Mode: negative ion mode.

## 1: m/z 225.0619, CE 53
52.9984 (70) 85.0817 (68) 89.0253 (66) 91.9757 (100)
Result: Tentative composition C8H9N4O4-. Another ion of the same compound would help confirm this. Much of the strong signal is not assigned to this ion. Retention time: 15.3 min.

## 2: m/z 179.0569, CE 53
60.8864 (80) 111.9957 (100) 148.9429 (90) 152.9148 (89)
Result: Tentative composition C7H7N4O2-. This scan alone may not settle the call. Much of the strong signal is not assigned to this ion. Retention time: 16.0 min.

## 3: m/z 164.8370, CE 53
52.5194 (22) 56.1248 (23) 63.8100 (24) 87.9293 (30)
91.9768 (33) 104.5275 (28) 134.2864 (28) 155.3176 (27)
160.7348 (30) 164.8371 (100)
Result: Likely inorganic or metal-containing ion. This scan alone may not settle the call. Confidence 0.78. The spectrum may be mixed. Retention time: 15.8 min.

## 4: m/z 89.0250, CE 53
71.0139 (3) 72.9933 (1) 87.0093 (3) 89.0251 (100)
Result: Ion C3H5O3-, likely [M-H]- of C3H6O3; structure open. Confidence 0.84. Retention time: 15.5 min.
Peak formulas, by exact mass: 71.0139: C3H3O2-; 72.9933: C2HO3-; 89.0251: C3H5O3- (precursor)
Ranked candidates for C3H6O3 [M-H]-: Lactic acid, CC(O)C(=O)O (17%); 1,1-dihydroxypropan-2-one, CC(=O)C(O)O (8%); Dihydroxyacetone, O=C(CO)CO (6%); prop-2-ene-1,1,2-triol, C=C(O)C(O)O (5%); 3,3-dihydroxypropanal, O=CCC(O)O (4%); something else (60%)

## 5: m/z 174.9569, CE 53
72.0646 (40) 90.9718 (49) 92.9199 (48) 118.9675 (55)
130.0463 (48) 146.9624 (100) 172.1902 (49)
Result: Likely inorganic or metal-containing ion. Confidence 0.65. Retention time: 15.8 min.

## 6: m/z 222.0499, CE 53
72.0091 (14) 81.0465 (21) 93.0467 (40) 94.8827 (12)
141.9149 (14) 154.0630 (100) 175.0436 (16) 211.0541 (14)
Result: Not annotated. Retention time: 16.0 min.

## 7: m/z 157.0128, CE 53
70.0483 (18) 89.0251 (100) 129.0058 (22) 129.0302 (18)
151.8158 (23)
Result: Tentative composition C5H2N4NaO-. Another ion of the same compound would help confirm this. Much of the strong signal is not assigned to this ion. Retention time: 15.4 min.

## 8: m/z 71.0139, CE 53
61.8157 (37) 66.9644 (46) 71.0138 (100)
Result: Tentative composition C3H3O2-. Another ion of the same compound would help confirm this. Retention time: 15.9 min.

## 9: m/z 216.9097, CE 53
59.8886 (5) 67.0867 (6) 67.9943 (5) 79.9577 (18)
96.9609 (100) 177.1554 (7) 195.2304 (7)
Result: Likely inorganic or metal-containing ion. Confidence 0.65. Retention time: 15.9 min.

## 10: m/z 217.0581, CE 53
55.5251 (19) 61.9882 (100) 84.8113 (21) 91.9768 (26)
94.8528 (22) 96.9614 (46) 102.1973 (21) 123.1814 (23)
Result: Tentative composition C7H13N4S2-. This scan alone may not settle the call. Much of the strong signal is not assigned to this ion. Retention time: 16.0 min.

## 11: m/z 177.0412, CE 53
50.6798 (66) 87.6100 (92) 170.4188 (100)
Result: Tentative composition C7H5N4O2-. Another ion of the same compound would help confirm this. Much of the strong signal is not assigned to this ion. Retention time: 15.4 min.

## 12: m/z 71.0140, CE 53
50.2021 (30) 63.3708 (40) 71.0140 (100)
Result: Tentative composition C3H3O2-. Another ion of the same compound would help confirm this. Retention time: 15.5 min.

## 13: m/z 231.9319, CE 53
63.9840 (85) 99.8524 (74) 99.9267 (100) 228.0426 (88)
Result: Likely inorganic or metal-containing ion. Confidence 0.65. Retention time: 15.8 min.

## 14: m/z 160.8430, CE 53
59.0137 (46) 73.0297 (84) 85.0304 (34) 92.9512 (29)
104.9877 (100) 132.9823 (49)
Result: Likely inorganic or metal-containing ion. This scan alone may not settle the call. Confidence 0.78. The spectrum may be mixed. Retention time: 15.4 min.

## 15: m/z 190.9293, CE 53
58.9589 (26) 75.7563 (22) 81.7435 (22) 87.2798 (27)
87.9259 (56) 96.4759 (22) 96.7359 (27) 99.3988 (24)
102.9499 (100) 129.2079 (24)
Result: Likely inorganic or metal-containing ion. This scan alone may not settle the call. Confidence 0.78. Retention time: 15.5 min.

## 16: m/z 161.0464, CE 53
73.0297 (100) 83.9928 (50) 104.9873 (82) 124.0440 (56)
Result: Tentative composition C7H5N4O-. Another ion of the same compound would help confirm this. Much of the strong signal is not assigned to this ion. The spectrum may be mixed. Retention time: 16.0 min.

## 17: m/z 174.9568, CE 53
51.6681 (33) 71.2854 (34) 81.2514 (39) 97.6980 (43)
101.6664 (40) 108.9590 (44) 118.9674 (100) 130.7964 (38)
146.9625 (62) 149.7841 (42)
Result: Likely inorganic or metal-containing ion. Confidence 0.80. Retention time: 15.4 min.

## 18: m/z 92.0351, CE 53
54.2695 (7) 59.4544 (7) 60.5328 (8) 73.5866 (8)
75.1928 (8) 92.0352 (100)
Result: Tentative composition C2H6NO3-. This scan alone may not settle the call. Retention time: 16.1 min.

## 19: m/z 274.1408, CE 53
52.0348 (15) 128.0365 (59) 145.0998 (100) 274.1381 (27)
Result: Tentative composition C11H20N3O5-. This scan alone may not settle the call. Much of the strong signal is not assigned to this ion. Retention time: 15.9 min.

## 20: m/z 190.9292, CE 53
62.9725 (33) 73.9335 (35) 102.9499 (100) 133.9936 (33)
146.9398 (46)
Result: Likely inorganic or metal-containing ion. Confidence 0.65. Retention time: 15.9 min.

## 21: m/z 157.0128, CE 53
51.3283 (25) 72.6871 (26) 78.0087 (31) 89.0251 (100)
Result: Tentative composition C5H2N4NaO-. Another ion of the same compound would help confirm this. Much of the strong signal is not assigned to this ion. Retention time: 15.9 min.

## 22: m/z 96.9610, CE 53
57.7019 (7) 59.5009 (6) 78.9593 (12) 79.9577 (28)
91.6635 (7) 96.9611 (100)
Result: Likely inorganic or metal-containing ion. This scan alone may not settle the call. Confidence 0.78. Retention time: 15.5 min.

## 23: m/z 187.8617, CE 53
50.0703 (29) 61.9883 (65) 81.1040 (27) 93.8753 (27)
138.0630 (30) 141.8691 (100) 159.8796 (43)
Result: Likely inorganic or metal-containing ion. This scan alone may not settle the call. Confidence 0.78. Retention time: 15.8 min.

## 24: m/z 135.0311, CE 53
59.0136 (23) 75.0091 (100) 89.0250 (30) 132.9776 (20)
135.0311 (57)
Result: Tentative composition C5H3N4O-. Another ion of the same compound would help confirm this. Much of the strong signal is not assigned to this ion. Retention time: 16.0 min.

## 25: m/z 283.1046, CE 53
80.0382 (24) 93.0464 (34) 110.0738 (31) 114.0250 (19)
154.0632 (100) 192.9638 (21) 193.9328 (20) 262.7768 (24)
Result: Tentative composition C11H15N4O5-. Confidence 0.73. Retention time: 15.3 min.
Peak formulas, by exact mass: 80.0382: C4H4N2-•; 93.0464: C5H5N2-; 154.0632: C6H8N3O2-
Ranked candidates for C11H16N4O5 [M-H]-: gamma-Glu-His, NC(CCC(=O)NC(Cc1cnc[nH]1)C(=O)O)C(=O)O (19%); something else (81%)

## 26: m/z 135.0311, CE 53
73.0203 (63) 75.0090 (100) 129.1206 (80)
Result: Tentative composition C5H3N4O-. The spectrum may be mixed. Retention time: 15.6 min.

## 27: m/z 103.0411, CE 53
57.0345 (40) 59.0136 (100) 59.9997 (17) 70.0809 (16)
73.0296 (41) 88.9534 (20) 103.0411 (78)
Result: No annotation. Retention time: 15.8 min.

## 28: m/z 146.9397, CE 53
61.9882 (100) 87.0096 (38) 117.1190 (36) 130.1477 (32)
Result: Likely inorganic or metal-containing ion. This scan alone may not settle the call. Confidence 0.78. Retention time: 15.8 min.

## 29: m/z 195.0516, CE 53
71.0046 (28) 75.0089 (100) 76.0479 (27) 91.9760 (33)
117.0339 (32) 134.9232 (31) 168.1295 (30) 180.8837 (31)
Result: Tentative composition C7H7N4O3-. This scan alone may not settle the call. Much of the strong signal is not assigned to this ion. Retention time: 16.0 min.

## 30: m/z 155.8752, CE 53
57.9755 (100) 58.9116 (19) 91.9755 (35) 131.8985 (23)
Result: Likely inorganic or metal-containing ion. Confidence 0.65. Retention time: 15.6 min.

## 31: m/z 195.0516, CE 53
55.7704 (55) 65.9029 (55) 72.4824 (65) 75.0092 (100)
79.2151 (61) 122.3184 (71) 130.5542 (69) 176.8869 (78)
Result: Tentative composition C7H7N4O3-. Much of the strong signal is not assigned to this ion. Retention time: 15.6 min.

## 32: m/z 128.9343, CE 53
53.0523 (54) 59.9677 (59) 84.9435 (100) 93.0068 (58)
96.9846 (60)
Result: Likely inorganic or metal-containing ion. Confidence 0.65. The spectrum may be mixed. Retention time: 15.5 min.

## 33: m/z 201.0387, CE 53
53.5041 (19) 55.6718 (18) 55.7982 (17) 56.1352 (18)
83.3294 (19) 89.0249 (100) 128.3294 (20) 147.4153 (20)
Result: Tentative composition C7H6N4NaO2-. Another ion of the same compound would help confirm this. Much of the strong signal is not assigned to this ion. Retention time: 15.6 min.

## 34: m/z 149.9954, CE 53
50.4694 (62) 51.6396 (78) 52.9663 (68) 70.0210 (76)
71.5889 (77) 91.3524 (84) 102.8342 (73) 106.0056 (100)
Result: Likely inorganic or metal-containing ion. This scan alone may not settle the call. Confidence 0.78. Retention time: 16.0 min.

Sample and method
Species: Rattus norvegicus
Acquired on: Thermo Q Exactive Orbitrap
Preparation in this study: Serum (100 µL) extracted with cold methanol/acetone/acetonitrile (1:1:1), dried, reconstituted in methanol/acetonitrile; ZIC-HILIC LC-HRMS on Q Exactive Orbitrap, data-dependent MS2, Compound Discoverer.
Material: serum
Treatment: fluoxetine
Dose: 15 mg/kg/day
Time: 3 weeks treatment
Health: control (group housed)
Project: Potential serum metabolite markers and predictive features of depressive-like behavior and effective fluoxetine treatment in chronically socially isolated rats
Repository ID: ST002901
